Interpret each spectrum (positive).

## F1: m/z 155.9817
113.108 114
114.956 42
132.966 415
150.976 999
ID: Reads as inorganic or metal-containing ion. Eluted at 712 s. Energy setting: 35.

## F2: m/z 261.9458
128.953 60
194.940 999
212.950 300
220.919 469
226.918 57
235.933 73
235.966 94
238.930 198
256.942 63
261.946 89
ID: Reads as inorganic or metal-containing ion. Eluted at 729 s. Energy setting: 35.

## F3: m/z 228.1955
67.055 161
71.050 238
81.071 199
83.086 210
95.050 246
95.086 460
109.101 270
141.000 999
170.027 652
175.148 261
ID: Composition C13H26NO2+; not identified further. The spectrum may be mixed. Eluted at 701 s. Energy setting: 35.
Assigned peaks: 67.055: C5H7+ | 71.050: C4H7O+ | 81.071: C6H9+ | 83.086: C6H11+ | 95.050: C6H7O+ | 95.086: C7H11+ | 109.101: C8H13+ | 175.148: C13H19+ (2 H2O + NH3 lost)

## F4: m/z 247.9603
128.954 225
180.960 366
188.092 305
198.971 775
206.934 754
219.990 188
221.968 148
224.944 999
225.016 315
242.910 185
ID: Reads as inorganic or metal-containing ion. Eluted at 716 s. Energy setting: 35.

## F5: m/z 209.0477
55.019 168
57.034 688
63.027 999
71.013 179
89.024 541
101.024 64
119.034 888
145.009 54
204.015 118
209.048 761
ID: Ion formula probably C7H13O5S+. Eluted at 698 s. Energy setting: 35.
Candidates for C7H13O5S [M]+, with the chance of each: C[S+](C)CC(C(=O)O)C(O)C(=O)O (in silico), p=0.09 | C[S+](C)CC(O)C(O)C(=O)C(=O)O (in silico), p=0.07 | not listed, p=0.84
Assigned peaks: 55.019: C3H3O+ | 57.034: C3H5O+ | 63.027: C2H7S+ | 71.013: C3H3O2+ | 89.024: C3H5O3+ | 101.024: C4H5O3+ | 119.034: C4H7O4+ (C3H6OS lost) | 209.048: C7H13O5S+ (precursor)

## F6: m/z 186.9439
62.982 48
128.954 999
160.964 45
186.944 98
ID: Reads as inorganic or metal-containing ion. Eluted at 729 s. Energy setting: 35.

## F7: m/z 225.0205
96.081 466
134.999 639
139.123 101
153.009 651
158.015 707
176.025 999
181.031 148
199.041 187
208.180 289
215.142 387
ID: Mass differences fit CO2 to 181.031. Eluted at 708 s. Energy setting: 35.

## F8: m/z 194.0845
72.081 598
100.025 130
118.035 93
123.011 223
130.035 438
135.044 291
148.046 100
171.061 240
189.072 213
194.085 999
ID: Ion formula probably C7H16NO3S+. A better scan would help confirm this. The spectrum may be mixed. Eluted at 687 s. Energy setting: 35.

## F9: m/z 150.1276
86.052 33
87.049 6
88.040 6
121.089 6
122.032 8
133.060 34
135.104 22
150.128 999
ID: Ion formula probably C10H16N+. Eluted at 717 s. Energy setting: 35.

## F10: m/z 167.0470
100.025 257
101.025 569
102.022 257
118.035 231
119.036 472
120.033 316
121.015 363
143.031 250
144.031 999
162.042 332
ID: No confident match or formula. The spectrum may be mixed. Eluted at 719 s. Energy setting: 35.

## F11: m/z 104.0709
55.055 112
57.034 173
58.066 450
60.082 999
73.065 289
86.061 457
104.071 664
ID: [M+H]+ of C4H9NO2, probably 3-aminoisobutanoic acid, CC(CN)C(=O)O. Likely class: Carboxylic acids and derivatives. Eluted at 686 s. Energy setting: 35.
Candidates for C4H9NO2 [M+H]+, with the chance of each: 3-aminoisobutanoic acid, CC(CN)C(=O)O, p=0.71 | not listed, p=0.29
Assigned peaks: 57.034: C3H5O+ (CH5NO lost) | 58.066: C3H8N+ (CH2O2 lost) | 60.082: C3H10N+ (CO2 lost) | 86.061: C4H8NO+ (H2O lost) | 104.071: C4H10NO2+ (precursor)

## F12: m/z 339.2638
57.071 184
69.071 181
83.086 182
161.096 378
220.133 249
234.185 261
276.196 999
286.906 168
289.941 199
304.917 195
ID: By mass alone: 83.086 C6H11+. Eluted at 709 s. Energy setting: 35.

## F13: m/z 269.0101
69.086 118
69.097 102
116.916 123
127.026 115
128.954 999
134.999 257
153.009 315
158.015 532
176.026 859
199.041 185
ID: Reads as metal adduct ion. Eluted at 703 s. Energy setting: 35.

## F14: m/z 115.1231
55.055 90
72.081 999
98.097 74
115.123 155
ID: C6H15N2+; most likely C6H14N2 as [M+H]+. No structure assigned. Eluted at 686 s. Energy setting: 35.
Candidates for C6H14N2 [M+H]+, with the chance of each: 2,4,5-trimethylimidazolidine, CC1NC(C)C(C)N1, p=0.05 | 2-methyl-1,3-diazepane, CC1NCCCCN1, p=0.04 | N'-ethenylbutane-1,4-diamine, C=CNCCCCN, p=0.04 | 2-(aziridin-1-yl)-2-methylpropan-1-amine, CC(C)(CN)N1CC1, p=0.03 | not listed, p=0.84
Assigned peaks: 55.055: C4H7+ (C2H8N2 lost) | 72.081: C4H10N+ (C2H5N lost) | 98.097: C6H12N+ (NH3 lost) | 115.123: C6H15N2+ (precursor)

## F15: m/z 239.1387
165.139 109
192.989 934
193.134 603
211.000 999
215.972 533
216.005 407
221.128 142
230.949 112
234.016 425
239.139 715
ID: Composition C12H19N2O3+; not identified further. A better scan would help confirm this. Much of the strong signal is not assigned to this ion. The spectrum may be mixed. Eluted at 704 s. Energy setting: 35.

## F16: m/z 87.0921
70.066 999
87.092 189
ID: C4H11N2+; most likely C4H10N2 as [M+H]+. No structure assigned. Eluted at 728 s. Energy setting: 35.
Candidates for C4H10N2 [M+H]+, with the chance of each: 2-methylprop-1-ene-1,1-diamine, CC(C)=C(N)N, p=0.11 | 1-imino-2-methylpropan-2-amine, CC(C)(N)C=N, p=0.04 | but-3-ene-1,1-diamine, C=CCC(N)N, p=0.04 | 2-(methylideneamino)propan-2-amine, C=NC(C)(C)N, p=0.04 | pyrrolidin-3-amine, NC1CCNC1, p=0.03 | not listed, p=0.74
Assigned peaks: 70.066: C4H8N+ (NH3 lost) | 87.092: C4H11N2+ (precursor)

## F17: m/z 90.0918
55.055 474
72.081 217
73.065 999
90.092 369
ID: Mass differences fit NH3 to 73.065, H2O to 72.081, H2O + NH3 to 55.055. Eluted at 685 s. Energy setting: 35.

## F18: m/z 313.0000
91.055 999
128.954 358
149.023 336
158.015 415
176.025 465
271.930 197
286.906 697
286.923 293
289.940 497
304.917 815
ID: By mass alone: 149.023 C8H5O3+, 91.055 C7H7+. Commonly read as 149.023 (phthalate), 91.055 (benzyl or tropylium), though other structures fit. Eluted at 707 s. Energy setting: 35.

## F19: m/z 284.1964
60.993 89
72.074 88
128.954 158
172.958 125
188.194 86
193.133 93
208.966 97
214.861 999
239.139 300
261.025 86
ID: Reads as inorganic or metal-containing ion. A better scan would help confirm this. Eluted at 723 s. Energy setting: 35.

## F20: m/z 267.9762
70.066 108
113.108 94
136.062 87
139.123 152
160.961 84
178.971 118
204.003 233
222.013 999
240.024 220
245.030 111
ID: No confident match or formula. Eluted at 696 s. Energy setting: 35.

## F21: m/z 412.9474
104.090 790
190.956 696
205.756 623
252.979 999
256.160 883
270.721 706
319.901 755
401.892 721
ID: Reads as inorganic or metal-containing ion. Eluted at 723 s. Energy setting: 35.

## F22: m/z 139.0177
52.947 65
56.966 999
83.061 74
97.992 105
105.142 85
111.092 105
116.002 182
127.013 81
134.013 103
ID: Likely calcium adduct ion: CaC4H7N2O+. A better scan would help confirm this. Eluted at 692 s. Energy setting: 35.

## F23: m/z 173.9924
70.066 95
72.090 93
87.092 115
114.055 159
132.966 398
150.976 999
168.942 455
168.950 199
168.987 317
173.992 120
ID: Reads as inorganic or metal-containing ion. Eluted at 726 s. Energy setting: 35.

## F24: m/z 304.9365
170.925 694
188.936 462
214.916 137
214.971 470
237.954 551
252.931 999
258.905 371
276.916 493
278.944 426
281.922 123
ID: Reads as inorganic or metal-containing ion. Eluted at 712 s. Energy setting: 35.

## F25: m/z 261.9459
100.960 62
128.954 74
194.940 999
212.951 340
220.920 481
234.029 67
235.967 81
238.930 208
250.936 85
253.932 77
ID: Reads as inorganic or metal-containing ion. Eluted at 701 s. Energy setting: 35.

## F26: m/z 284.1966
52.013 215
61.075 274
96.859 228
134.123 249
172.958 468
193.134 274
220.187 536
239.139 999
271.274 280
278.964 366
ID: Mass differences fit C2H7N to 239.139, C3H9NO2 to 193.134. Eluted at 700 s. Energy setting: 35.

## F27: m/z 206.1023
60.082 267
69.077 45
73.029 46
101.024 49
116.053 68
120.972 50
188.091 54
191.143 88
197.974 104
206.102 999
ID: Ion formula probably C8H16NO5+. Eluted at 695 s. Energy setting: 35.

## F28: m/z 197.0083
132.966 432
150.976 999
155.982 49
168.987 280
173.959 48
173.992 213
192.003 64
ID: Reads as inorganic or metal-containing ion. Eluted at 699 s. Energy setting: 35.

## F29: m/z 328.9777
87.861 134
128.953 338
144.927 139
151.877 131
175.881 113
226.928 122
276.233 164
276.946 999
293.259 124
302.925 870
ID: Reads as inorganic or metal-containing ion. Eluted at 721 s. Energy setting: 35.

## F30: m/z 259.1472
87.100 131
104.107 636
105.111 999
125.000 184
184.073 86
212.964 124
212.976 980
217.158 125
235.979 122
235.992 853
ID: By mass alone: 104.107 C5H14NO+. Commonly read as 104.107 (choline), though other structures fit. Eluted at 697 s. Energy setting: 35.

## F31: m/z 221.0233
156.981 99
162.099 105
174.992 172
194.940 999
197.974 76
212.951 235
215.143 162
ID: Reads as inorganic or metal-containing ion. Eluted at 720 s. Energy setting: 35.

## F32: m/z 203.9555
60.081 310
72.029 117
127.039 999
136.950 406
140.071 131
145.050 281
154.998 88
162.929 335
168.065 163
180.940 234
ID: Unassigned. The spectrum may be mixed. Eluted at 710 s. Energy setting: 35.

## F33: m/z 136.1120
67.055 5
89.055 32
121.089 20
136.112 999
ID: Ion formula probably C9H14N+. Eluted at 702 s. Energy setting: 35.

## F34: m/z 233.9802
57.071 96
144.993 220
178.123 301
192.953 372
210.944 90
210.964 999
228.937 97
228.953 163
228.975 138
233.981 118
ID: Reads as inorganic or metal-containing ion. Eluted at 727 s. Energy setting: 35.

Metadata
Instrument: Q Exactive
Preparation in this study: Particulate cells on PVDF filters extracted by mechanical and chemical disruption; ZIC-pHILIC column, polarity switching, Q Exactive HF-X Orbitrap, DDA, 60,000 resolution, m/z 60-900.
Material: marine particulate matter on filter
Latitude and longitude as deposited: 48.15 N, 123.01 W
Method: HILIC positive mode DDA
Treatment: 13C7,15N-labelled homarine
Dose: 90 nM
Time: 6 hours
Setting: Puget Sound seawater, 8 m depth, summer
Data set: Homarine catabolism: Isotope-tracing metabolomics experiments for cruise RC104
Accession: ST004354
